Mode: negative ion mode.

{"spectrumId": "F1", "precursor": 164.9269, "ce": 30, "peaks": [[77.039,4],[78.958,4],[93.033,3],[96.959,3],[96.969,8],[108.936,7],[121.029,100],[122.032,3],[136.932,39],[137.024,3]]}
Reads as inorganic or metal-containing ion. A better scan would help confirm this. The spectrum may be mixed. Eluted at 2.4 min.

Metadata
Source: Homo sapiens
MS platform: Thermo Q Exactive Orbitrap
Sample: method: negative mode, reversed phase; strain: T24 bladder cancer cell line; treatment: normoxia (control); material: cultured cells; time: 24 h; sample source: T24 cells
Project: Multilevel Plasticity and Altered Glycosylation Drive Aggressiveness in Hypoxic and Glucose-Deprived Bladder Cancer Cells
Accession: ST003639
